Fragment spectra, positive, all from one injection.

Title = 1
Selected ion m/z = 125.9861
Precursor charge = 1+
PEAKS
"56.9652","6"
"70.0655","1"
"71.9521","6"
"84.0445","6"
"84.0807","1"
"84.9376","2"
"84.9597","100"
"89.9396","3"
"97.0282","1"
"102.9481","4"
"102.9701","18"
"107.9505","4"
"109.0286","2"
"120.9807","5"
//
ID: Probably not a sample metabolite as such: calcium adduct ion, CaC3H4NO2+. (p = 0.65). It comes off at 73 s.

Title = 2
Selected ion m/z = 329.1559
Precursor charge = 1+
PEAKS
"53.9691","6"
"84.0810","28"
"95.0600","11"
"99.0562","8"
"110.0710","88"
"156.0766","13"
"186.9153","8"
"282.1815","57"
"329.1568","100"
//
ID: By mass alone: 156.0766 C6H10N3O2+, 110.0710 C5H8N3+, 95.0600 C5H7N2+, 84.0810 C5H10N+. Commonly read as 110.0710 (histidine immonium), 84.0810 (lysine or pipecolate immonium), though other structures fit. No confident formula. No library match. It comes off at 73 s.

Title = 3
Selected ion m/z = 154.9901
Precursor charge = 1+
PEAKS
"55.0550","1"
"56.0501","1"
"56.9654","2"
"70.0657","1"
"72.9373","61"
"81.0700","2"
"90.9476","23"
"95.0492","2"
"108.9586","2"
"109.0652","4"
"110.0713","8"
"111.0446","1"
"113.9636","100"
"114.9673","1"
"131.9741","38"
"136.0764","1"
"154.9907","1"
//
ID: Likely inorganic or metal-containing ion. (p = 0.80). It comes off at 75 s.

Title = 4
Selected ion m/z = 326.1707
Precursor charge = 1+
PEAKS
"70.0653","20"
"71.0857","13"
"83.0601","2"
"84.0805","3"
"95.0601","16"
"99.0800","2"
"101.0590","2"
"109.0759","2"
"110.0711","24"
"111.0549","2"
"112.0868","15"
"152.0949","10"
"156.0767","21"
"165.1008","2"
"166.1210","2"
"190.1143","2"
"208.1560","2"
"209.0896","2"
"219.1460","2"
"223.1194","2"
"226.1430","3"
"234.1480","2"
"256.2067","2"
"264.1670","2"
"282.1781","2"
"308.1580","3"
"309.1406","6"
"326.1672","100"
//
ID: Formula candidates: C15H24N3O5+ 0.85. Top candidate: [M+H]+ of C15H23N3O5. Assuming C15H24N3O5+: main product ions: 234.1480 C14H20NO2+, 226.1430 C12H20NO3+, 156.0767 C6H10N3O2+, 112.0868 C5H10N3+, 111.0549 C5H7N2O+, 110.0711 C5H8N3+, 109.0759 C6H9N2+, 101.0590 C5H9O2+, 99.0800 C6H11O+, 95.0601 C5H7N2+, 84.0805 C5H10N+, 83.0601 C4H7N2+, 71.0857 C5H11+, 70.0653 C4H8N+. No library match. It comes off at 76 s.

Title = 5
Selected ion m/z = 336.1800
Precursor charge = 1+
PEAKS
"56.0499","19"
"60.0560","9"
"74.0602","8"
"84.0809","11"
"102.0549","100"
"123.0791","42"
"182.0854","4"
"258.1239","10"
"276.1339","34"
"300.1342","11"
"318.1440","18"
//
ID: By mass alone: 102.0549 C4H8NO2+, 84.0809 C5H10N+, 74.0602 C3H8NO+, 56.0499 C3H6N+. No confident formula. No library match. It comes off at 77 s.

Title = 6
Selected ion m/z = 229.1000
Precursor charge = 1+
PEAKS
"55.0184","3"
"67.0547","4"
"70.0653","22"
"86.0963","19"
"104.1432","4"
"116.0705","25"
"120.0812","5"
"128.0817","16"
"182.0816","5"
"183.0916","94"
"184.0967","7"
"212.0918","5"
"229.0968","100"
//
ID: By mass alone: 120.0812 C8H10N+, 116.0705 C5H10NO2+, 86.0963 C5H12N+, 70.0653 C4H8N+. Commonly read as 86.0963 (leucine or isoleucine immonium), 70.0653 (proline immonium), though other structures fit. No confident formula. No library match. It comes off at 78 s.

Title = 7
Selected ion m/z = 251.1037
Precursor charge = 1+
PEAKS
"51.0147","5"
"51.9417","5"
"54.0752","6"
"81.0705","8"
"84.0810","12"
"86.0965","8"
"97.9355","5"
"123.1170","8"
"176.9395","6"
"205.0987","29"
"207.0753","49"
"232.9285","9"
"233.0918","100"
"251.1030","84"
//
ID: Ion C12H15N2O4+, likely [M+H]+ of C12H14N2O4; structure open. (p = 0.84). It comes off at 80 s.
Annotated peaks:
81.0705 = C6H9+ (C6H6N2O4 lost)
84.0810 = C5H10N+ (C7H5NO4 lost)
123.1170 = C9H15+ (C3N2O4 lost)
207.0753 = C10H11N2O3+ (C2H4O lost)
233.0918 = C12H13N2O3+ (H2O lost)
251.1030 = C12H15N2O4+ (precursor)

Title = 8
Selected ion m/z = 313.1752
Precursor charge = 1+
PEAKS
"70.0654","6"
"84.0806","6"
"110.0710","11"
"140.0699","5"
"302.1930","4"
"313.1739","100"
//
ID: Best ion formula, uncertain: C15H25N2O5+. Another ion of the same compound would help confirm this. (p = 0.83). It comes off at 81 s.
Annotated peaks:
70.0654 = C4H8N+
84.0806 = C5H10N+
140.0699 = C7H10NO2+ (C8H15NO3 lost)
313.1739 = C15H25N2O5+ (precursor)

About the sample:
Organism: Mus musculus
Mass spectrometer: Q Exactive
Study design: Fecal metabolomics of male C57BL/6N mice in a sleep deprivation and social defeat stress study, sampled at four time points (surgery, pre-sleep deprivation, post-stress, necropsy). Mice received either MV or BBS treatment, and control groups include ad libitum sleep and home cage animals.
Material: stool
Latitude and longitude as deposited: 42.06 N, 87.67 W
Time: pre sleep deprivation
Method: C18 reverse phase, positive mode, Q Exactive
Treatment: BBS (control)
Strain: C57BL/6N
Extract: methanol-water (1:1)
Sleep: ad libitum
Dataset: ONR Primary - Stool
MassIVE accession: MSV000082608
